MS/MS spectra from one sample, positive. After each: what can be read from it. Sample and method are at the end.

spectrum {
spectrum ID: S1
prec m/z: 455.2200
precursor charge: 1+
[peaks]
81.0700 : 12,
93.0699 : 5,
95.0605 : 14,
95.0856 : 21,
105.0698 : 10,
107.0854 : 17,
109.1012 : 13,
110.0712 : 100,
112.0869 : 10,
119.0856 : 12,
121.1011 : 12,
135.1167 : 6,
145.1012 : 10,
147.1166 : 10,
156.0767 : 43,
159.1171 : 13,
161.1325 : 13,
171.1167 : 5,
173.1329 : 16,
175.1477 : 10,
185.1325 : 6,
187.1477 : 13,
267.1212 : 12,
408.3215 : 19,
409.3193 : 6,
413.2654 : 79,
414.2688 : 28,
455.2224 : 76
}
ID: Fragments with one fitting formula: 173.1329 C13H17+, 171.1167 C13H15+, 161.1325 C12H17+, 159.1171 C12H15+, 156.0767 C6H10N3O2+, 147.1166 C11H15+, 145.1012 C11H13+, 135.1167 C10H15+, 121.1011 C9H13+, 119.0856 C9H11+, 112.0869 C5H10N3+, 110.0712 C5H8N3+, 109.1012 C8H13+, 107.0854 C8H11+, 105.0698 C8H9+, 95.0856 C7H11+, 95.0605 C5H7N2+, 93.0699 C7H9+, 81.0700 C6H9+. Often a marker: 110.0712 (histidine immonium); isomers are possible. Eluted at 4.4 min.

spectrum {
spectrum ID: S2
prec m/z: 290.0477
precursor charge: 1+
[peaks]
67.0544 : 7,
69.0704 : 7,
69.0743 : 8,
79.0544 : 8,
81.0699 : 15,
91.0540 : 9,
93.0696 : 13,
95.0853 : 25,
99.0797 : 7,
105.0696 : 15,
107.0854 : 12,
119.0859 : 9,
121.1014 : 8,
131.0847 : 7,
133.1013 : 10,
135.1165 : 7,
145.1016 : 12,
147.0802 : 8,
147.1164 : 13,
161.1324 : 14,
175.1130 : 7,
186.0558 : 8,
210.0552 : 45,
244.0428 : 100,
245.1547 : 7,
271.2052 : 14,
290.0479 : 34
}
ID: Tentative formulas, best first: C14H12NO4S+ 0.67. If right, neutral C14H11NO4S, [M+H]+. If C14H12NO4S+: fragments: 244.0428 C13H10NO2S+, 210.0552 C13H8NO2+, 186.0558 C11H8NO2+, 105.0696 C8H9+, 91.0540 C7H7+, 79.0544 C6H7+, 67.0544 C5H7+. Mass differences fit CH2O2 to 244.0428. Eluted at 4.4 min.

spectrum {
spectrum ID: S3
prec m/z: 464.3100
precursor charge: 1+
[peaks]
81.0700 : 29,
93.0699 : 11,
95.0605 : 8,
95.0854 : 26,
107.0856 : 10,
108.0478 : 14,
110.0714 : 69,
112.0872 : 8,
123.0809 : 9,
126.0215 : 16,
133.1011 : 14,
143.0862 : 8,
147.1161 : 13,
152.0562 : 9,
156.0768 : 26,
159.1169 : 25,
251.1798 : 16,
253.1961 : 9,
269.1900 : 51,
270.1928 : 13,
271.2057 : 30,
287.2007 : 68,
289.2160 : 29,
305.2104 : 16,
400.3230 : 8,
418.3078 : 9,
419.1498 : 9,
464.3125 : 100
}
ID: Best ion formula, uncertain: C25H42N3O5+. This scan alone may not settle the call. Eluted at 4.4 min.
Fragment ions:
  81.0700 C6H9+
  93.0699 C7H9+
  95.0605 C5H7N2+
  95.0854 C7H11+
  107.0856 C8H11+
  110.0714 C5H8N3+
  112.0872 C5H10N3+
  123.0809 C8H11O+
  133.1011 C10H13+
  143.0862 C11H11+
  147.1161 C11H15+
  152.0562 C4H10NO5+
  156.0768 C6H10N3O2+
  159.1169 C12H15+
  251.1798 C19H23+
  253.1961 C19H25+
  269.1900 C19H25O+
  271.2057 C19H27O+
  287.2007 C19H27O2+
  289.2160 C19H29O2+
  305.2104 C19H29O3+
  418.3078 C24H40N3O3+
  464.3125 precursor

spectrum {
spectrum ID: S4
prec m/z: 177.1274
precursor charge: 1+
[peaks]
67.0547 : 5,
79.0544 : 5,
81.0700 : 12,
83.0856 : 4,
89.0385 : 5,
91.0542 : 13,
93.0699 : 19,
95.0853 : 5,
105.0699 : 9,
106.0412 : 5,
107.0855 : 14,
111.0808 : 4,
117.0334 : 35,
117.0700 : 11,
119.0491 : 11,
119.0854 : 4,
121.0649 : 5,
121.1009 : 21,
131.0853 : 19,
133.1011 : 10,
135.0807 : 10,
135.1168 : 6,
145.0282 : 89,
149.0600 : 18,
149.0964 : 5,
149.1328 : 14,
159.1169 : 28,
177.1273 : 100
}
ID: Ion formula C12H17O+; adduct and structure open. Eluted at 4.4 min.
Fragment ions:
  67.0547 C5H7+
  79.0544 C6H7+
  81.0700 C6H9+
  83.0856 C6H11+
  89.0385 C7H5+
  91.0542 C7H7+
  93.0699 C7H9+
  95.0853 C7H11+
  105.0699 C8H9+
  107.0855 C8H11+
  111.0808 C7H11O+
  117.0700 C9H9+
  119.0491 C8H7O+
  119.0854 C9H11+
  121.0649 C8H9O+
  121.1009 C9H13+
  131.0853 C10H11+
  133.1011 C10H13+
  135.0807 C9H11O+
  135.1168 C10H15+
  149.0964 C10H13O+
  149.1328 C11H17+
  159.1169 C12H15+
  177.1273 precursor

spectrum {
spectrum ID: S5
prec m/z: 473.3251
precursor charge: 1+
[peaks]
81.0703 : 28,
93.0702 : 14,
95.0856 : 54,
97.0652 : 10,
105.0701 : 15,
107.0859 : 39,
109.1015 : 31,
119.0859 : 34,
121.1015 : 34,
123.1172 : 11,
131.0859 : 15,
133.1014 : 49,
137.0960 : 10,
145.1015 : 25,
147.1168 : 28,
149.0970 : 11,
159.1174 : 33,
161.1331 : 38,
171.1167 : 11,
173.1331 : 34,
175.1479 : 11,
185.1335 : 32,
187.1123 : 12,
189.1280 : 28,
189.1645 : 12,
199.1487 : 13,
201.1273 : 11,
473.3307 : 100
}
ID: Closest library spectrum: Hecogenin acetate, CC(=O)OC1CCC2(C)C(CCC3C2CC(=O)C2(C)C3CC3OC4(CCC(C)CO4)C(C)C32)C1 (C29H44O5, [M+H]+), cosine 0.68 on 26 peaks; too weak to name it. Tentative formulas, best first: C29H45O5+ 0.85. If C29H45O5+: peaks explained: 201.1273 C14H17O+, 199.1487 C15H19+, 189.1645 C14H21+, 189.1280 C13H17O+, 187.1123 C13H15O+, 175.1479 C13H19+, 173.1331 C13H17+, 171.1167 C13H15+, 161.1331 C12H17+, 159.1174 C12H15+, 149.0970 C10H13O+, 147.1168 C11H15+, 145.1015 C11H13+, 137.0960 C9H13O+, 133.1014 C10H13+, 131.0859 C10H11+, 123.1172 C9H15+, 121.1015 C9H13+, 119.0859 C9H11+, 109.1015 C8H13+, 107.0859 C8H11+, 105.0701 C8H9+, 97.0652 C6H9O+, 95.0856 C7H11+, 93.0702 C7H9+, 81.0703 C6H9+. Eluted at 4.4 min.

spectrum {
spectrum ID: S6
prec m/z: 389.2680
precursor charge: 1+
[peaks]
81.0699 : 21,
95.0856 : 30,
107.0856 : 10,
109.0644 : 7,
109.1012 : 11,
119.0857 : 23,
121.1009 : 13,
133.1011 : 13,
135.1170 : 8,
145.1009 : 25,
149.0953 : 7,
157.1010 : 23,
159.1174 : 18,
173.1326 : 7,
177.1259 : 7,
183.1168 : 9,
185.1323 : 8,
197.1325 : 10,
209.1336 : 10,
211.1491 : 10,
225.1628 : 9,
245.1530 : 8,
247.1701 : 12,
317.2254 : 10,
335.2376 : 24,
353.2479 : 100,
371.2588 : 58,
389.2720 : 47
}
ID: [M+H-2H2O]+ of C24H40O6; probably CC(CCC(=O)O)C1CCC2C3C(O)C(O)C4CC(O)CCC4(C)C3CC(O)C12C or a near isomer. Likely class: Steroids and steroid derivatives. Eluted at 4.4 min.
Chance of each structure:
  3beta,7alpha,12alpha-Trihydroxychol-5-en-24-oic Acid, CC(CCC(=O)O)C1CCC2C3C(O)C=C4CC(O)CCC4(C)C3CC(O)C12C as [M+H-H2O]+, p=11%
  CC(CCC(=O)O)C1CCC2C3C(O)C(O)C4CC(O)CCC4(C)C3CC(O)C12C as [M+H-2H2O]+, p=5%
  CC(CCC(=O)O)C1CCC2C3C(=O)C(O)C4CC(O)CCC4(C)C3CCC12C as [M+H-H2O]+, p=4%
  something else, p=80%
Fragment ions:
  81.0699 C6H9+
  95.0856 C7H11+
  107.0856 C8H11+
  109.0644 C7H9O+
  109.1012 C8H13+
  119.0857 C9H11+
  121.1009 C9H13+
  133.1011 C10H13+
  135.1170 C10H15+
  145.1009 C11H13+
  149.0953 C10H13O+
  157.1010 C12H13+
  159.1174 C12H15+
  173.1326 C13H17+
  183.1168 C14H15+
  185.1323 C14H17+
  197.1325 C15H17+
  211.1491 C16H19+
  225.1628 C17H21+
  245.1530 C16H21O2+
  247.1701 C16H23O2+
  317.2254 C24H29+
  335.2376 C24H31O+
  353.2479 C24H33O2+
  371.2588 C24H35O3+
  389.2720 precursor

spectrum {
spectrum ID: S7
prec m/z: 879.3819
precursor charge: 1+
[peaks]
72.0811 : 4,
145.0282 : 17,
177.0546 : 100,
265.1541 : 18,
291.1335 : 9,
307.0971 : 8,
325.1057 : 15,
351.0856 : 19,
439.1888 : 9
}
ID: Best ion formula, uncertain: C48H55N4O12+. Eluted at 4.5 min.
Fragment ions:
  145.0282 C9H5O2+
  177.0546 C10H9O3+
  265.1541 C14H21N2O3+
  291.1335 C15H19N2O4+
  351.0856 C20H15O6+

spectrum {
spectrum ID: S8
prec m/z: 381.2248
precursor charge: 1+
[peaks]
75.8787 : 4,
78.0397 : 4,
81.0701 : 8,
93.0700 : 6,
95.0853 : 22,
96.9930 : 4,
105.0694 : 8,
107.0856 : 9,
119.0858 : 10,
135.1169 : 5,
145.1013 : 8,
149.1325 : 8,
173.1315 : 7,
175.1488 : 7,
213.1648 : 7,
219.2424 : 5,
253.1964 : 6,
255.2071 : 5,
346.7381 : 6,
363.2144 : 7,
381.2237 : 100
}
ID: Best ion formula, uncertain: C19H34NaO6+. Another ion of the same compound would help confirm this. Eluted at 4.5 min.
Fragment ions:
  81.0701 C6H9+
  93.0700 C7H9+
  95.0853 C7H11+
  105.0694 C8H9+
  107.0856 C8H11+
  119.0858 C9H11+
  135.1169 C10H15+
  145.1013 C11H13+
  149.1325 C11H17+
  173.1315 C13H17+
  175.1488 C13H19+
  363.2144 C19H32NaO5+
  381.2237 precursor

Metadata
Species: Mus musculus
Mass spectrometer: Q Exactive
Preparation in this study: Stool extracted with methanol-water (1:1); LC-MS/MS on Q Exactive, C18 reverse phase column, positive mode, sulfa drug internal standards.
Sample: method: C18 reverse phase, positive mode, Q Exactive; sleep: ad libitum; treatment: BBS (control); extract: methanol-water (1:1); latitude and longitude as deposited: 42.06 N, 87.67 W; strain: C57BL/6N; material: stool; time: pre sleep deprivation
Project: ONR Primary - Stool
Repository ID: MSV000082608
